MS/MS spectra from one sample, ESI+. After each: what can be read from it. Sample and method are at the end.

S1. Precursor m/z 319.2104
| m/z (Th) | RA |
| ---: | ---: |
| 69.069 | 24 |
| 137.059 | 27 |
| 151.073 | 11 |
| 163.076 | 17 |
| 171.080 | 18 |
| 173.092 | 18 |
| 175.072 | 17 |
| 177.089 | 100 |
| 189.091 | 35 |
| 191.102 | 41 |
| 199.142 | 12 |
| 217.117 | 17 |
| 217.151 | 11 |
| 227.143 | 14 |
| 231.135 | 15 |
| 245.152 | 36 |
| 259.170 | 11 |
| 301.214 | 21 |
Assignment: Ion formula probably C16H31O6+. The call may need more than this one scan. Much of the strong signal is not assigned to this ion. RT = 24.7 min

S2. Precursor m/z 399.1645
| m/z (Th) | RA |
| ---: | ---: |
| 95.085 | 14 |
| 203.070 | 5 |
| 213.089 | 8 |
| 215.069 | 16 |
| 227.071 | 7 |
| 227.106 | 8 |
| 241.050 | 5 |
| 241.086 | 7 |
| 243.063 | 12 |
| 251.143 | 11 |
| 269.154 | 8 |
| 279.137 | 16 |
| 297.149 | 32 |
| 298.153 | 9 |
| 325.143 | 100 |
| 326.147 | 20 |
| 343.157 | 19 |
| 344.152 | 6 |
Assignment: Reads as metal adduct ion. RT = 15.3 min

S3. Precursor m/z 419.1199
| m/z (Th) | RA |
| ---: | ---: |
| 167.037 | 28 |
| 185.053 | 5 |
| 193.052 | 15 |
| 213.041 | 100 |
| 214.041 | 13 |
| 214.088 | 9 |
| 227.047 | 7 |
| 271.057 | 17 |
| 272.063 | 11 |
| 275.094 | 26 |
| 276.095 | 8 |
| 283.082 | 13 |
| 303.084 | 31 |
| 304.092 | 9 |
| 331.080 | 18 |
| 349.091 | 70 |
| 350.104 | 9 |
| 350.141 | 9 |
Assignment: Likely iron adduct ion: FeC13H31O11+. RT = 12.7 min

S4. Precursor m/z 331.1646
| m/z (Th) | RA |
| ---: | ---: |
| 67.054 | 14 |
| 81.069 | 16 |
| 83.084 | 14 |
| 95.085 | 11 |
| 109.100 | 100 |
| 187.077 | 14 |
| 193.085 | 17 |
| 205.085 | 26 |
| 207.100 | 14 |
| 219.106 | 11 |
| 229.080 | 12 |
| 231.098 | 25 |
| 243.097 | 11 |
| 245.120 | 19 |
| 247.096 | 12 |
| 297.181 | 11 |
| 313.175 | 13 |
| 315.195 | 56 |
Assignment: Ion formula probably C18H23N2O4+. The call may need more than this one scan. RT = 15.6 min.
Peak assignments: m/z 67.054 C5H7+; m/z 81.069 C6H9+; m/z 83.084 C6H11+; m/z 95.085 C7H11+; m/z 109.100 C8H13+; m/z 193.085 C11H13O3+ (loss of C7H10N2O); m/z 205.085 C12H13O3+ (loss of C6H10N2O); m/z 207.100 C12H15O3+ (loss of C6H8N2O); m/z 247.096 C14H15O4+ (loss of C4H8N2)

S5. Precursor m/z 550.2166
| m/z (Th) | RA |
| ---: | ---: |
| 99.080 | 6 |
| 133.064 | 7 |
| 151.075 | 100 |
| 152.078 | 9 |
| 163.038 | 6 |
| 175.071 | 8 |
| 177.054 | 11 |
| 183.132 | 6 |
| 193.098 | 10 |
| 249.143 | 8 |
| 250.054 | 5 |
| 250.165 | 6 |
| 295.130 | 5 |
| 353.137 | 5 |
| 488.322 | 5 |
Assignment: Ion formula probably C23H36NO14+. A better scan would help confirm this. RT = 8.5 min.
Peak assignments: m/z 99.080 C6H11O+; m/z 133.064 C9H9O+; m/z 151.075 C9H11O2+; m/z 163.038 C9H7O3+; m/z 177.054 C10H9O3+; m/z 250.054 C8H12NO8+; m/z 250.165 C11H24NO5+; m/z 295.130 C19H19O3+; m/z 353.137 C21H21O5+ (loss of C2H15NO9)

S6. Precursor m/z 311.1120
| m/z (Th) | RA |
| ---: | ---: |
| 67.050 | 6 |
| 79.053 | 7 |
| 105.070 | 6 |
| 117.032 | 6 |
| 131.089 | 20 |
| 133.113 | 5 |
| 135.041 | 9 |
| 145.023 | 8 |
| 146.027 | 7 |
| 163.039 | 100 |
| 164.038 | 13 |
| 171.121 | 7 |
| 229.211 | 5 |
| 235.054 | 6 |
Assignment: Ion formula probably C15H19O7+. RT = 10.9 min.
Peak assignments: m/z 79.053 C6H7+; m/z 105.070 C8H9+; m/z 117.032 C8H5O+ (loss of C7H14O6); m/z 163.039 C9H7O3+ (loss of C6H12O4)
Ranked candidates for C15H18O7 [M+H]+: O=C(C=Cc1ccc(O)c(O)c1)OC1CC(O)COC1CO, p=0.13; CC1OCC(O)C(O)C1OC(=O)C=Cc1ccc(O)c(O)c1, p=0.08; other, p=0.79

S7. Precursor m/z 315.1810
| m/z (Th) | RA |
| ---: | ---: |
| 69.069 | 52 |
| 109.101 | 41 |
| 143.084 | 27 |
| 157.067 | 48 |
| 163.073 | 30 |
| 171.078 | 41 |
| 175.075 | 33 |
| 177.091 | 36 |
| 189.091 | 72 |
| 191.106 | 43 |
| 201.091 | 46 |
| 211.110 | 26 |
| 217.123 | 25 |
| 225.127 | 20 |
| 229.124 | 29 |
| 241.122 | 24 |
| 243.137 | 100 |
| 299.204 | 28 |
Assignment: Likely calcium adduct ion: CaC13H32O4Na+. RT = 16.8 min

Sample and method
Organism or sample type: Eremophila linearis
Instrument: micrOTOF-Q II
Run details: setting: eremean; phylogenetic clade: h; material: leaf extract
Title: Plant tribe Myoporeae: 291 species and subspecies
